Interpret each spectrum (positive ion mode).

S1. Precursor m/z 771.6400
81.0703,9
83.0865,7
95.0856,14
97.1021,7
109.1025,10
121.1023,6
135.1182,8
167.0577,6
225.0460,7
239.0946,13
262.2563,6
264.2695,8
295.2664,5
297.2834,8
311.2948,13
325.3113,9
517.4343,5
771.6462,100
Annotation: Small ions: 97.1021 C7H13+, 95.0856 C7H11+, 83.0865 C6H11+, 81.0703 C6H9+. No confident formula. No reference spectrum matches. Eluted at 540 s.

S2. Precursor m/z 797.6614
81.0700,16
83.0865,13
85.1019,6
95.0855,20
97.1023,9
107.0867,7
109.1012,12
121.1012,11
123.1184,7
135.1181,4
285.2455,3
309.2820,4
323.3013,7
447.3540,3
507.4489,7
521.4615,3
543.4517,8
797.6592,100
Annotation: Ion C49H90NaO6+, likely [M+Na]+ of C49H90O6; structure open. This scan alone may not settle the call. (p = 0.73). Eluted at 544 s.
Annotated peaks: 797.6592 precursor | 109.1012 C8H13+ | 95.0855 C7H11+ | 85.1019 C6H13+ | 83.0865 C6H11+ | 81.0700 C6H9+

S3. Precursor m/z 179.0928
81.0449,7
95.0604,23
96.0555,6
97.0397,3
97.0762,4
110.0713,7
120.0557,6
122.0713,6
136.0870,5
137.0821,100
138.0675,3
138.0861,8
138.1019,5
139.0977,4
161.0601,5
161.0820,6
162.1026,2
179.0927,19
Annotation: Ion C8H11N4O+, likely [M+H]+ of C8H10N4O; structure open. (p = 0.83). Eluted at 541 s.
Annotated peaks: 179.0927 precursor | 161.0820 C8H9N4+ loss of H2O | 137.0821 C6H9N4+ loss of C2H2O | 136.0870 C7H10N3+ loss of HNCO | 122.0713 C6H8N3+ loss of C2H3NO | 120.0557 C6H6N3+ loss of C2H5NO | 110.0713 C5H8N3+ loss of C3H3NO | 96.0555 C4H6N3+ loss of C4H5NO | 95.0604 C5H7N2+ loss of C3H4N2O | 81.0449 C4H5N2+ loss of C4H6N2O

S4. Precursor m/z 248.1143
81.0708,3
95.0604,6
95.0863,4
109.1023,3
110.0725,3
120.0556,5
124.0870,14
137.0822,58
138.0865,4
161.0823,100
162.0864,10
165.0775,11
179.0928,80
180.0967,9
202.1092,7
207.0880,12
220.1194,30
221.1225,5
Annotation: Ion formula probably C11H14N5O2+. (p = 0.61). Eluted at 546 s.
Annotated peaks: 220.1194 C10H14N5O+ loss of CO | 207.0880 C9H11N4O2+ loss of C2H3N | 202.1092 C10H12N5+ loss of CH2O2 | 179.0928 C8H11N4O+ loss of C3H3NO | 165.0775 C7H9N4O+ loss of C4H5NO | 161.0823 C8H9N4+ loss of C3H5NO2 | 137.0822 C6H9N4+ | 124.0870 C6H10N3+ | 120.0556 C6H6N3+ | 95.0604 C5H7N2+

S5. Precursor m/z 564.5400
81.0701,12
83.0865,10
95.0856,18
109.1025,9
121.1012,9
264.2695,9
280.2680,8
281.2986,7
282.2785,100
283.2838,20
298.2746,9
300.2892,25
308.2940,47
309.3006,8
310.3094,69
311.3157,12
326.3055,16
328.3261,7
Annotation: Small ions: 95.0856 C7H11+, 81.0701 C6H9+. No confident formula. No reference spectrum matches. Eluted at 554 s.

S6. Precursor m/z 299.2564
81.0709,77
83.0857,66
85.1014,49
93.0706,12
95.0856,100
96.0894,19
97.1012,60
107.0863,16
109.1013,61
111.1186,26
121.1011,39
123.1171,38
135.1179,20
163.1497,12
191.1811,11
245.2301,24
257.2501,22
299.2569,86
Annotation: Ion C18H35O3+, likely [M+H]+ of C18H34O3; structure open. (p = 0.78). Eluted at 546 s.
Annotated peaks: 299.2569 precursor | 109.1013 C8H13+ | 107.0863 C8H11+ | 97.1012 C7H13+ | 95.0856 C7H11+ | 93.0706 C7H9+ | 85.1014 C6H13+ | 83.0857 C6H11+ | 81.0709 C6H9+
Ranked candidates for C18H34O3 [M+H]+: FA 18:1+1O, CCCCCCCCC1OC1CCCCCCCC(=O)O, p=30% | 10-Oxooctadecanoic acid, CCCCCCCCC(=O)CCCCCCCCC(=O)O, p=5% | 12-Oxooctadecanoic acid, CCCCCCC(=O)CCCCCCCCCCC(=O)O, p=4% | something else, p=61%

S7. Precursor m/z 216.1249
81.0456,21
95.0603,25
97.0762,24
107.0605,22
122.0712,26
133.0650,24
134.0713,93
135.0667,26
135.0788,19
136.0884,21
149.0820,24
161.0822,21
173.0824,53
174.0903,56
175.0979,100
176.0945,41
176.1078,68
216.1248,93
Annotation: Ion formula probably C11H14N5+. This spectrum alone may not be enough to confirm it. (p = 0.80). Eluted at 547 s.
Annotated peaks: 216.1248 precursor | 175.0979 C9H11N4+ loss of C2H3N | 174.0903 C9H10N4+• | 173.0824 C9H9N4+ loss of C2H5N | 161.0822 C8H9N4+ loss of C3H5N | 149.0820 C7H9N4+ loss of C4H5N | 135.0788 C7H9N3+• | 135.0667 C6H7N4+ loss of C5H7N | 134.0713 C7H8N3+ loss of C4H6N2 | 122.0712 C6H8N3+ loss of C5H6N2 | 107.0605 C6H7N2+ | 97.0762 C5H9N2+ | 95.0603 C5H7N2+ | 81.0456 C4H5N2+

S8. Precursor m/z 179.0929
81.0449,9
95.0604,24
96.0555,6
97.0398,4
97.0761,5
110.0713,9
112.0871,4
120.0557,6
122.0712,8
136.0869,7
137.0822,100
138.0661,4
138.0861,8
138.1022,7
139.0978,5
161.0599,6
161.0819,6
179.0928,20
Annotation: Ion C8H11N4O+, likely [M+H]+ of C8H10N4O; structure open. (p = 0.83). Eluted at 554 s.
Annotated peaks: 179.0928 precursor | 161.0819 C8H9N4+ loss of H2O | 138.0661 C6H8N3O+ loss of C2H3N | 137.0822 C6H9N4+ loss of C2H2O | 136.0869 C7H10N3+ loss of HNCO | 122.0712 C6H8N3+ loss of C2H3NO | 120.0557 C6H6N3+ loss of C2H5NO | 110.0713 C5H8N3+ loss of C3H3NO | 97.0761 C5H9N2+ loss of C3H2N2O | 96.0555 C4H6N3+ loss of C4H5NO | 95.0604 C5H7N2+ loss of C3H4N2O | 81.0449 C4H5N2+ loss of C4H6N2O

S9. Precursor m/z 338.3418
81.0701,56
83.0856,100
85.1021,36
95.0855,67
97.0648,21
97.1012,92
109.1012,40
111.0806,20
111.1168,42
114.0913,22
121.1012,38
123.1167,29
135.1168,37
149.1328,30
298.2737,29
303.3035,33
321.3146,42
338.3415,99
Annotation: Ion C22H44NO+, likely [M+H]+ of C22H43NO; structure open. (p = 0.97). Eluted at 548 s.
Annotated peaks: 338.3415 precursor | 321.3146 C22H41O+ loss of NH3 | 303.3035 C22H39+ loss of H2O + NH3 | 149.1328 C11H17+ | 114.0913 C6H12NO+ | 111.1168 C8H15+ | 111.0806 C7H11O+ | 109.1012 C8H13+ | 97.1012 C7H13+ | 97.0648 C6H9O+ | 95.0855 C7H11+ | 85.1021 C6H13+ | 83.0856 C6H11+ | 81.0701 C6H9+

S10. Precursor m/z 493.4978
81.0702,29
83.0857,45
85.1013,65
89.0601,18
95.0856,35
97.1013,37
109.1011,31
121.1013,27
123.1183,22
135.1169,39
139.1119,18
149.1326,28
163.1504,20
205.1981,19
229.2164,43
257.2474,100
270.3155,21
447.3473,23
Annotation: Ion formula probably C33H65O2+. (p = 0.52). Eluted at 545 s.
Annotated peaks: 257.2474 C16H33O2+ | 229.2164 C14H29O2+ | 149.1326 C11H17+ | 139.1119 C9H15O+ | 109.1011 C8H13+ | 97.1013 C7H13+ | 95.0856 C7H11+ | 85.1013 C6H13+ | 83.0857 C6H11+ | 81.0702 C6H9+
Ranked candidates for C33H64O2 [M+H]+: heptadecyl (Z)-hexadec-9-enoate, CCCCCCC=CCCCCCCCC(=O)OCCCCCCCCCCCCCCCCC, p=17% | something else, p=83%

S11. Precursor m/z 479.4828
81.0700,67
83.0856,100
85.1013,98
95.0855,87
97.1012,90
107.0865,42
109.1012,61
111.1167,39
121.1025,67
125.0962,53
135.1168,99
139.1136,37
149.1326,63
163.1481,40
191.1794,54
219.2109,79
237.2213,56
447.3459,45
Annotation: Ion C32H63O2+, likely [M+H]+ of C32H62O2; structure open. Likely class: Fatty Acyls. (p = 0.80). Eluted at 551 s.
Annotated peaks: 237.2213 C16H29O+ | 219.2109 C16H27+ | 191.1794 C14H23+ | 163.1481 C12H19+ | 149.1326 C11H17+ | 125.0962 C8H13O+ | 111.1167 C8H15+ | 109.1012 C8H13+ | 107.0865 C8H11+ | 97.1012 C7H13+ | 95.0855 C7H11+ | 85.1013 C6H13+ | 83.0856 C6H11+ | 81.0700 C6H9+
Ranked candidates for C32H62O2 [M+H]+: 1-O-hexadecyl (9Z)-hexadecenoate, CCCCCCC=CCCCCCCCC(=O)OCCCCCCCCCCCCCCCC, p=30% | 13-methylpentadecyl (Z)-hexadec-9-enoate, CCCCCCC=CCCCCCCCC(=O)OCCCCCCCCCCCCC(C)CC, p=5% | something else, p=65%

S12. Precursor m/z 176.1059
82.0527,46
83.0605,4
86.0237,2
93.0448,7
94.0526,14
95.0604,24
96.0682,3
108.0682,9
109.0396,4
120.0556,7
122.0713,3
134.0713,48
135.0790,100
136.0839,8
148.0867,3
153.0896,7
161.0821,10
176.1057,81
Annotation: Small ions: 134.0713 C7H8N3+, 120.0556 C6H6N3+. No confident formula. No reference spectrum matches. Eluted at 553 s.

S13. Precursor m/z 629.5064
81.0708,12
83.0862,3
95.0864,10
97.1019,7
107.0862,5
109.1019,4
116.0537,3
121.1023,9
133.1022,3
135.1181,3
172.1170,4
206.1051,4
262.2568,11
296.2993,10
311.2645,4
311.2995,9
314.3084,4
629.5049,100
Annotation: Small ions: 109.1019 C8H13+, 107.0862 C8H11+, 97.1019 C7H13+, 95.0864 C7H11+, 83.0862 C6H11+, 81.0708 C6H9+. No confident formula. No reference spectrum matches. Eluted at 545 s.

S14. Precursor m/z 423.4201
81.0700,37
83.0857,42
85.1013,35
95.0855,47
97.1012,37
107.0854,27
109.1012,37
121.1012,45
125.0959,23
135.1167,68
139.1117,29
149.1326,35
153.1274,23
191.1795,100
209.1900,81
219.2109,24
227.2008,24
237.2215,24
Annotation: Ion C28H55O2+, likely [M+H]+ of C28H54O2; structure open. Likely class: Fatty Acyls. (p = 0.92). Eluted at 542 s.
Annotated peaks: 237.2215 C16H29O+ | 227.2008 C14H27O2+ | 219.2109 C16H27+ | 209.1900 C14H25O+ | 191.1795 C14H23+ | 153.1274 C10H17O+ | 149.1326 C11H17+ | 139.1117 C9H15O+ | 125.0959 C8H13O+ | 109.1012 C8H13+ | 107.0854 C8H11+ | 97.1012 C7H13+ | 95.0855 C7H11+ | 85.1013 C6H13+ | 83.0857 C6H11+ | 81.0700 C6H9+
Ranked candidates for C28H54O2 [M+H]+: tetradecyl (Z)-tetradec-9-enoate, CCCCC=CCCCCCCCC(=O)OCCCCCCCCCCCCCC, p=30% | 11-methyltridecyl (Z)-tetradec-9-enoate, CCCCC=CCCCCCCCC(=O)OCCCCCCCCCCC(C)CC, p=7% | lauryl palmitoleate, CCCCCCC=CCCCCCCCC(=O)OCCCCCCCCCCCC, p=4% | something else, p=59%

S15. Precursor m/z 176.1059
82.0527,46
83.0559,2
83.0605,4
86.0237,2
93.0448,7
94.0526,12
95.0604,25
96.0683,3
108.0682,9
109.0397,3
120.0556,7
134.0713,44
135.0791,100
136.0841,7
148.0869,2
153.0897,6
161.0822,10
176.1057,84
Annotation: Ion formula probably C11H14NO+. This spectrum alone may not be enough to confirm it. Eluted at 541 s.

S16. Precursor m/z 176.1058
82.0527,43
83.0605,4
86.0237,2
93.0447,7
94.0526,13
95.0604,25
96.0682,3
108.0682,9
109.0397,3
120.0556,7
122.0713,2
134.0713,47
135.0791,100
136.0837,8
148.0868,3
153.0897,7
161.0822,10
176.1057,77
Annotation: No confident formula. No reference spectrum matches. Eluted at 547 s.

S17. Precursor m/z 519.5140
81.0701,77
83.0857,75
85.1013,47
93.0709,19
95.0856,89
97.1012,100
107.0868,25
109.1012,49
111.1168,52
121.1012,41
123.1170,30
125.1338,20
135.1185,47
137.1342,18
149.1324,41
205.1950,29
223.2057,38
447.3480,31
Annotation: Small ions: 149.1324 C11H17+, 111.1168 C8H15+, 109.1012 C8H13+, 97.1012 C7H13+, 95.0856 C7H11+, 85.1013 C6H13+, 83.0857 C6H11+, 81.0701 C6H9+. Formula candidates: C35H67O2+ (score 0.45, explains 69%). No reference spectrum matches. Eluted at 539 s.

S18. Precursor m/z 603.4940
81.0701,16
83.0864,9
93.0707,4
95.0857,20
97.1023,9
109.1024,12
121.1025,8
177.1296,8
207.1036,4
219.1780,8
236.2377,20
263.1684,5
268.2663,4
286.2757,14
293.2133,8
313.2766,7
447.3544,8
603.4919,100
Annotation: Small ions: 95.0857 C7H11+, 93.0707 C7H9+, 83.0864 C6H11+, 81.0701 C6H9+. No confident formula. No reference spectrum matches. Eluted at 552 s.

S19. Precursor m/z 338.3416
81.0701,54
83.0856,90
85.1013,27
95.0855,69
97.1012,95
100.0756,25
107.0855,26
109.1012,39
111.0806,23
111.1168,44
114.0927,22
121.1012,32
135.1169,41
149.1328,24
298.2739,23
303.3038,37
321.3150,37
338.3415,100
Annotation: Ion C22H44NO+, likely [M+H]+ of C22H43NO; structure open. Likely class: Fatty Acyls. (p = 0.97). Eluted at 542 s.
Annotated peaks: 338.3415 precursor | 321.3150 C22H41O+ loss of NH3 | 303.3038 C22H39+ loss of H2O + NH3 | 149.1328 C11H17+ | 111.1168 C8H15+ | 111.0806 C7H11O+ | 109.1012 C8H13+ | 107.0855 C8H11+ | 100.0756 C5H10NO+ | 97.1012 C7H13+ | 95.0855 C7H11+ | 85.1013 C6H13+ | 83.0856 C6H11+ | 81.0701 C6H9+

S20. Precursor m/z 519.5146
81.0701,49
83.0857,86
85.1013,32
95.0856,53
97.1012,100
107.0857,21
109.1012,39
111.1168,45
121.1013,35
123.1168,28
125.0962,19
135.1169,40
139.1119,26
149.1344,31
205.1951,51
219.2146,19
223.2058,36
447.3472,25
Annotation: Formula candidates: C35H67O2+ (score 0.54, explains 84%). Under C35H67O2+: fragment formulas: 223.2058 C15H27O+, 205.1951 C15H25+, 139.1119 C9H15O+, 125.0962 C8H13O+, 111.1168 C8H15+, 109.1012 C8H13+, 107.0857 C8H11+, 97.1012 C7H13+, 95.0856 C7H11+, 85.1013 C6H13+, 83.0857 C6H11+, 81.0701 C6H9+. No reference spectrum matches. Eluted at 544 s.

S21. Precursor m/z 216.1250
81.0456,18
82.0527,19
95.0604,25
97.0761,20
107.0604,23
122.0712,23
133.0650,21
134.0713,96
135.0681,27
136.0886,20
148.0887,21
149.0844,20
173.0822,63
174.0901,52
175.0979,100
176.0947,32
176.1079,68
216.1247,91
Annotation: Ion formula probably C11H14N5+. This spectrum alone may not be enough to confirm it. (p = 0.77). Eluted at 555 s.
Annotated peaks: 216.1247 precursor | 175.0979 C9H11N4+ loss of C2H3N | 174.0901 C9H10N4+• | 173.0822 C9H9N4+ loss of C2H5N | 134.0713 C7H8N3+ loss of C4H6N2 | 122.0712 C6H8N3+ loss of C5H6N2 | 107.0604 C6H7N2+ | 97.0761 C5H9N2+ | 95.0604 C5H7N2+ | 81.0456 C4H5N2+

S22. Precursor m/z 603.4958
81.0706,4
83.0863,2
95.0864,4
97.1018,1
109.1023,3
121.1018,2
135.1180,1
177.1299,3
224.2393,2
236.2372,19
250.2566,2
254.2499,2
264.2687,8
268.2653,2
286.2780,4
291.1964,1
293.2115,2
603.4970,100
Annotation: Ion formula probably C36H68NaO5+. Eluted at 540 s.

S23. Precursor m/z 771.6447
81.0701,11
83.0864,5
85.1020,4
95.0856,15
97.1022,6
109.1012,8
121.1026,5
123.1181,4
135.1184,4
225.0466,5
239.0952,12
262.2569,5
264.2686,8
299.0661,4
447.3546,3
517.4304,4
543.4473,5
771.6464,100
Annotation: Ion formula probably C47H88NaO6+. This scan alone may not settle the call. Eluted at 552 s.

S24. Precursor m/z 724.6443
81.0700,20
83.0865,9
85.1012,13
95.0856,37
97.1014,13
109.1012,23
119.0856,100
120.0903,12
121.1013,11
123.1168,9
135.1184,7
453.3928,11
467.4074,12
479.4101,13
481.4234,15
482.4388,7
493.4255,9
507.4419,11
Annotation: Ion C44H86NO6+, likely [M+NH4]+ of C44H82O6; structure open. Likely class: Glycerolipids. (p = 0.86). Eluted at 552 s.
Annotated peaks: 507.4419 C32H59O4+ | 493.4255 C31H57O4+ | 481.4234 C30H57O4+ | 479.4101 C30H55O4+ | 467.4074 C29H55O4+ | 453.3928 C28H53O4+ | 119.0856 C9H11+ | 109.1012 C8H13+ | 97.1014 C7H13+ | 95.0856 C7H11+ | 85.1012 C6H13+ | 83.0865 C6H11+ | 81.0700 C6H9+

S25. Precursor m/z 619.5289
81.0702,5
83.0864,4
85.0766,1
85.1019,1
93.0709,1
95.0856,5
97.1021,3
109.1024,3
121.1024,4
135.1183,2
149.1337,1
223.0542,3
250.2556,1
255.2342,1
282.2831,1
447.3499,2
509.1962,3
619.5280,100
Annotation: Ion formula probably C39H71O5+. Eluted at 543 s.

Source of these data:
Listed for the study as a whole: Homo sapiens, Propionibacterium acnes
Instrument: Q Exactive
Preparation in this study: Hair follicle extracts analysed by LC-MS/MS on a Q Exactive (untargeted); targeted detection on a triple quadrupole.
Material: hair follicle extract
Project: hair follicles propimycin detection
